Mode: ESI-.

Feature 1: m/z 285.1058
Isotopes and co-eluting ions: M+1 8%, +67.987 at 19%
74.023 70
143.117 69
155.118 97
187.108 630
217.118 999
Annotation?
Best ion formula, uncertain: C10H18N2NaO6-. Another ion of the same compound would help confirm this. Retention 8.0 min. CE 30.
Annotated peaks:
- 74.023 C2H4NO2-
- 143.117 C7H15N2O-
- 155.118 C8H15N2O-
- 187.108 C8H15N2O3- (C2H3NaO3 lost)
- 217.118 C9H17N2O4- (CHNaO2 lost)

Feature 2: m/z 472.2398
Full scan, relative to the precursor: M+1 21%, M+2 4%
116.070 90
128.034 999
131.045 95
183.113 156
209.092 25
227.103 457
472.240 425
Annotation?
Best ion formula, uncertain: C20H34N5O8-. Retention 8.0 min. CE 30.
Annotated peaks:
- 116.070 C5H10NO2-
- 128.034 C5H6NO3-
- 131.045 C4H7N2O3-
- 183.113 C9H15N2O2-
- 227.103 C10H15N2O4-
- 472.240 C20H34N5O8- precursor

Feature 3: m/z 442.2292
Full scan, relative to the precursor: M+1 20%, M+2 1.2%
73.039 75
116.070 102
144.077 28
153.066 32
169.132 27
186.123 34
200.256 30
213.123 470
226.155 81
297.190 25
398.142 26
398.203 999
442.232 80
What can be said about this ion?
No annotation. Retention 8.0 min. CE 30.

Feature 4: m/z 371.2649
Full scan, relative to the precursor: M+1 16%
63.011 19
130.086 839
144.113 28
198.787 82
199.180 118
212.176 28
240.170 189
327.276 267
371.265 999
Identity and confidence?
Best ion formula, uncertain: C18H35N4O4-. Retention 8.1 min. CE 30.
Annotated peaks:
- 130.086 C6H12NO2-
- 199.180 C11H23N2O-
- 240.170 C12H22N3O2-
- 371.265 C18H35N4O4- precursor

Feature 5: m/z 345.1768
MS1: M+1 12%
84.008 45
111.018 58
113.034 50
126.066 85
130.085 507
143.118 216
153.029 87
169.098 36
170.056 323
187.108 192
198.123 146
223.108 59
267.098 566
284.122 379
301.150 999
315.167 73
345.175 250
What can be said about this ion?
Likely formula C14H26N4O6 ([M-H]-, ion C14H25N4O6-). Likely class: Polypeptides. A better scan would help confirm this. Retention 8.1 min. CE 30.
Annotated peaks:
- 84.008 C3H2NO2-
- 111.018 C4H3N2O2-
- 113.034 C4H5N2O2-
- 126.066 C5H8N3O-
- 130.085 C6H12NO2-
- 143.118 C7H15N2O-
- 153.029 C6H5N2O3-
- 170.056 C6H8N3O3-
- 187.108 C8H15N2O3-
- 198.123 C9H16N3O2-
- 223.108 C11H15N2O3-
- 267.098 C12H15N2O5- (C2H10N2O lost)
- 284.122 C12H18N3O5- (C2H7NO lost)
- 345.175 C14H25N4O6- precursor

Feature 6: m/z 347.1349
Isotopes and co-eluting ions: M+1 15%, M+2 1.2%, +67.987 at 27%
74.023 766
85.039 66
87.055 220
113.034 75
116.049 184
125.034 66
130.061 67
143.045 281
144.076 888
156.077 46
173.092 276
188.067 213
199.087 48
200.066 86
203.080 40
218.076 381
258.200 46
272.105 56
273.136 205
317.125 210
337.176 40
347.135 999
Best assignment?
Likely formula C16H20N4O5 ([M-H]-, ion C16H19N4O5-). Retention 8.1 min. CE 30.
Structure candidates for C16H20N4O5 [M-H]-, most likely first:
- O=C(O)CNC(=O)CNC(=O)C(Cc1c[nH]c2ccccc12)NCO 30%
- NC(CO)C(=O)NC(Cc1c[nH]c2ccccc12)C(=O)NCC(=O)O 12%
- NC(CO)C(=O)NCC(=O)NC(Cc1c[nH]c2ccccc12)C(=O)O 7%
- NC(Cc1c[nH]c2ccccc12)C(=O)NC(CO)C(=O)NCC(=O)O 7%
- NC(Cc1c[nH]c2ccccc12)C(=O)NCC(=O)NC(CO)C(=O)O 6%
- other 38%
Annotated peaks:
- 74.023 C2H4NO2-
- 85.039 C3H5N2O-
- 87.055 C3H7N2O-
- 113.034 C4H5N2O2-
- 116.049 C8H6N-
- 125.034 C5H5N2O2-
- 130.061 C4H8N3O2-
- 143.045 C5H7N2O3-
- 144.076 C5H10N3O2-
- 156.077 C6H10N3O2-
- 173.092 C7H13N2O3-
- 188.067 C6H10N3O4-
- 199.087 C12H11N2O-
- 200.066 C7H10N3O4-
- 203.080 C11H11N2O2-
- 218.076 C7H12N3O5-
- 347.135 C16H19N4O5- precursor

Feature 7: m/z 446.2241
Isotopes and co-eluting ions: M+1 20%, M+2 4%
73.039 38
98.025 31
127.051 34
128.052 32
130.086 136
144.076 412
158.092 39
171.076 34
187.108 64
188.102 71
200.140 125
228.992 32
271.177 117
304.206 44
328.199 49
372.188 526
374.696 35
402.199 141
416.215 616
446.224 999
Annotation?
Best ion formula, uncertain: C18H32N5O8-. Retention 8.1 min. CE 30.
Annotated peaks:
- 73.039 C2H5N2O-
- 127.051 C5H7N2O2-
- 130.086 C6H12NO2-
- 144.076 C5H10N3O2-
- 158.092 C6H12N3O2-
- 171.076 C7H11N2O3-
- 187.108 C8H15N2O3-
- 188.102 C7H14N3O3-
- 372.188 C15H26N5O6- (C3H6O2 lost)
- 446.224 C18H32N5O8- precursor

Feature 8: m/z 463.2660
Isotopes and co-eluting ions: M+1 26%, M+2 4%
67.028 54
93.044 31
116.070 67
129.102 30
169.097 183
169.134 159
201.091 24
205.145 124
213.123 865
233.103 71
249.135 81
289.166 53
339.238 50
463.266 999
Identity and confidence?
Likely formula C22H36N6O5 ([M-H]-, ion C22H35N6O5-). Likely class: Polypeptides. Retention 8.2 min. CE 30.
Annotated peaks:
- 67.028 C3H3N2-
- 116.070 C5H10NO2-
- 169.097 C8H13N2O2-
- 169.134 C9H17N2O-
- 213.123 C10H17N2O3-
- 289.166 C20H21N2-
- 339.238 C17H31N4O3-
- 463.266 C22H35N6O5- precursor

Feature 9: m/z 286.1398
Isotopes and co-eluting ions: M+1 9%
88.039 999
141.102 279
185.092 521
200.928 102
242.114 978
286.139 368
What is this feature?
Likely formula C12H21N3O5 ([M-H]-, ion C12H20N3O5-). Retention 8.2 min. CE 30.
Structure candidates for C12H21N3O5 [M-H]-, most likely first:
- Thr-Pro-Ala, CC(NC(=O)C1CCCN1C(=O)C(N)C(C)O)C(=O)O 48%
- Pro-Thr-Ala, CC(NC(=O)C(NC(=O)C1CCCN1)C(C)O)C(=O)O 6%
- CC(NC(=O)C1CCCN1C(=O)C(N)CCO)C(=O)O (in silico) 3%
- other 43%
Annotated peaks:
- 88.039 C3H6NO2-
- 141.102 C7H13N2O-
- 185.092 C8H13N2O3-
- 286.139 C12H20N3O5- precursor

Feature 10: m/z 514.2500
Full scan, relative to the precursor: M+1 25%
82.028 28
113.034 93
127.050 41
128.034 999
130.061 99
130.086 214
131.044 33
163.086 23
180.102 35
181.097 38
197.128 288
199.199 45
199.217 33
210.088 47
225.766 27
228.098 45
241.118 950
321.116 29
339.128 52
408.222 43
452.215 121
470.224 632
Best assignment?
Unassigned. Retention 8.3 min. CE 30.

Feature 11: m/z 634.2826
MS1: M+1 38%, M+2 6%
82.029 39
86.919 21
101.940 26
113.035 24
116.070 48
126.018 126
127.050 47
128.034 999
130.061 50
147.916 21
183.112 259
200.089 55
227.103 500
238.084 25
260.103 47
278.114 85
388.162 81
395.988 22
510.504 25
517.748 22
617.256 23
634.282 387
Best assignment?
Unassigned. Retention 8.3 min. CE 30.

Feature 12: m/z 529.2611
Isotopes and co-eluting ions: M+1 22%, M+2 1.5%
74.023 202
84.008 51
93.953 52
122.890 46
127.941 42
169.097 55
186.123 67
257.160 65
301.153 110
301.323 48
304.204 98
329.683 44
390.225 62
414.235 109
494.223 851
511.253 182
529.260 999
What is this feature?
Neutral losses: H2O + NH3 to 494.223. Retention 8.3 min. CE 30.

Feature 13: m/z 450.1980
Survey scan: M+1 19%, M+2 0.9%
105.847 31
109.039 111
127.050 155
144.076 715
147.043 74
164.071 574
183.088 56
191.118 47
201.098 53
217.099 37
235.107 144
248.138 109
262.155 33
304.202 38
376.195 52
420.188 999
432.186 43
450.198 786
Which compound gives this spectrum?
Neutral losses: CH2O to 420.188. Retention 8.3 min. CE 30.

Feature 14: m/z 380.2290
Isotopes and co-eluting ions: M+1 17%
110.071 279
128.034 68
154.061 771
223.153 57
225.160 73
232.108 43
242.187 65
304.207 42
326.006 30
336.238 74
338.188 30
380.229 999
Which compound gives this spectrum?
Likely formula C18H31N5O4 ([M-H]-, ion C18H30N5O4-). Retention 8.4 min. CE 30.
Structure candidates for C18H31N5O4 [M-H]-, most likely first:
- CC(C)CC(N)C(=O)NC(CC(C)C)C(=O)NC(Cc1cnc[nH]1)C(=O)O 27%
- CCC(C)C(N)C(=O)NC(C(=O)NC(Cc1cnc[nH]1)C(=O)O)C(C)CC 9%
- CCC(C)C(NC(=O)C(N)CC(C)C)C(=O)NC(Cc1cnc[nH]1)C(=O)O 7%
- CCC(C)C(N)C(=O)NC(CC(C)C)C(=O)NC(Cc1cnc[nH]1)C(=O)O 4%
- NCCCCCC(=O)NCCCCCC(=O)NC(Cc1cnc[nH]1)C(=O)O (in silico) 3%
- other 50%
Annotated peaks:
- 110.071 C5H8N3-
- 128.034 C5H6NO3-
- 154.061 C6H8N3O2-
- 223.153 C11H19N4O-
- 225.160 C12H21N2O2-
- 232.108 C12H14N3O2-
- 336.238 C17H30N5O2- (CO2 lost)
- 380.229 C18H30N5O4- precursor

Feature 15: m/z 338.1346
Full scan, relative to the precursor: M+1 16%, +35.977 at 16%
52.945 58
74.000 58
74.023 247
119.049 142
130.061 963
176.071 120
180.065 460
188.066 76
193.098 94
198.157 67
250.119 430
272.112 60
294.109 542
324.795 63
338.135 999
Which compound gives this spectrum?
Likely formula C15H21N3O6 ([M-H]-, ion C15H20N3O6-). Retention 8.4 min. CE 30.
Structure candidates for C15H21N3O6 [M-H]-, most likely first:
- Thr-Gly-Tyr, CC(O)C(N)C(=O)NCC(=O)NC(Cc1ccc(O)cc1)C(=O)O 34%
- Gly-Thr-Tyr, CC(O)C(NC(=O)CN)C(=O)NC(Cc1ccc(O)cc1)C(=O)O 19%
- Thr-Tyr-Gly, CC(O)C(N)C(=O)NC(Cc1ccc(O)cc1)C(=O)NCC(=O)O 7%
- other 40%
Annotated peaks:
- 74.023 C2H4NO2-
- 119.049 C8H7O-
- 130.061 C4H8N3O2-
- 176.071 C10H10NO2-
- 180.065 C9H10NO3-
- 188.066 C6H10N3O4-
- 250.119 C14H18O4-•
- 272.112 C12H18NO6- (C3H2N2 lost)
- 338.135 C15H20N3O6- precursor

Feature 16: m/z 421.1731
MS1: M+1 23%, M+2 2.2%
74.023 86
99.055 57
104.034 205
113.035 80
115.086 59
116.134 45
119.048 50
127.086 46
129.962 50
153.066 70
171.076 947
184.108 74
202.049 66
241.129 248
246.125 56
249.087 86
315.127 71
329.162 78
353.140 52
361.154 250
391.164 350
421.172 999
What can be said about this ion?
Candidate ion formulas, none certain: C16H29N4O7S- (97% of fragment height). Retention 8.5 min. CE 30.

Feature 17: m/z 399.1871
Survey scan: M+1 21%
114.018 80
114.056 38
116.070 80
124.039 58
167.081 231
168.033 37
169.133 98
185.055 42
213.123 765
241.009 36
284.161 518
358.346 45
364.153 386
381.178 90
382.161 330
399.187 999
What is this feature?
Best ion formula, uncertain: C17H27N4O7-. Retention 8.5 min. CE 30.
Annotated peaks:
- 114.018 C4H4NO3-
- 116.070 C5H10NO2-
- 124.039 C6H6NO2-
- 167.081 C8H11N2O2-
- 169.133 C9H17N2O-
- 185.055 C7H9N2O4-
- 213.123 C10H17N2O3-
- 241.009 C8H5N2O7-
- 399.187 C17H27N4O7- precursor

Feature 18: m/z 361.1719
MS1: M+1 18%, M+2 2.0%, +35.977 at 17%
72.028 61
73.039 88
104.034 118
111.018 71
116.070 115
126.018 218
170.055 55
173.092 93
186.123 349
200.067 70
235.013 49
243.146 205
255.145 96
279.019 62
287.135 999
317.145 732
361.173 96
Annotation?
Likely formula C12H22N4O5 ([M+CH3COO]-, ion C14H25N4O7-). Another ion of the same compound would help confirm this. Retention 8.6 min. CE 30.
Annotated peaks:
- 73.039 C2H5N2O-
- 104.034 C3H6NO3-
- 111.018 C4H3N2O2-
- 116.070 C5H10NO2-
- 126.018 C5H4NO3-
- 170.055 C6H8N3O3-
- 173.092 C7H13N2O3-
- 186.123 C8H16N3O2-
- 200.067 C7H10N3O4-
- 317.145 C12H21N4O6- (C2H4O lost)
- 361.173 C14H25N4O7- precursor

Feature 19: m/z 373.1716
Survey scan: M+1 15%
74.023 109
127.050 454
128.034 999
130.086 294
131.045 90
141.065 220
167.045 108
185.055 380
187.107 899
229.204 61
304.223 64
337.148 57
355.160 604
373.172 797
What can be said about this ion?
Best ion formula, uncertain: C15H25N4O7-. Retention 8.6 min. CE 30.
Annotated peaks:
- 74.023 C2H4NO2-
- 127.050 C5H7N2O2-
- 128.034 C5H6NO3-
- 130.086 C6H12NO2-
- 131.045 C4H7N2O3-
- 141.065 C6H9N2O2-
- 167.045 C7H7N2O3-
- 185.055 C7H9N2O4-
- 187.107 C8H15N2O3-
- 337.148 C15H21N4O5- (2 H2O lost)
- 355.160 C15H23N4O6- (H2O lost)
- 373.172 C15H25N4O7- precursor

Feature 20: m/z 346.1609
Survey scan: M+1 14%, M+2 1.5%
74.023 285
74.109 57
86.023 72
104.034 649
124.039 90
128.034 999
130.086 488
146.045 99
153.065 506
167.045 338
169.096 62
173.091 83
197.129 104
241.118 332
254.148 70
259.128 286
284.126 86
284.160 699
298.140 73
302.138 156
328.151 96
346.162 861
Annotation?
No confident match or formula. Retention 8.7 min. CE 30.

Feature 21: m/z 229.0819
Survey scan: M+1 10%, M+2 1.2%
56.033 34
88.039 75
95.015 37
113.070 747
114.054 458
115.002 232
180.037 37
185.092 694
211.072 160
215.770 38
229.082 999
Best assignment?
Likely H-Pro-Asp-OH, O=C(O)CC(NC(=O)C1CCCN1)C(=O)O or a close isomer (C9H14N2O5, [M-H]-). Retention 8.7 min. CE 30.
Structure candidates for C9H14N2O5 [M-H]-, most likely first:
- H-Pro-Asp-OH, O=C(O)CC(NC(=O)C1CCCN1)C(=O)O 76%
- other 24%
Annotated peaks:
- 88.039 C3H6NO2-
- 113.070 C5H9N2O-
- 114.054 C5H8NO2-
- 115.002 C4H3O4-
- 185.092 C8H13N2O3- (CO2 lost)
- 229.082 C9H13N2O5- precursor

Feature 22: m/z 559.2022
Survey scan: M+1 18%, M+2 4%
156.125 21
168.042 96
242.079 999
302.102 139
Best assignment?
Candidate ion formulas, none certain: C26H31N4O10- (93% of fragment height). Retention 8.7 min. CE 30.

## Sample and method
Species: Homo sapiens
Acquired on: Thermo Q Exactive Plus Orbitrap
Time: time point 3
Method: HILIC, negative mode
Material: jejunum lumen supernatant
This injection: factor: Time point 3
Dataset: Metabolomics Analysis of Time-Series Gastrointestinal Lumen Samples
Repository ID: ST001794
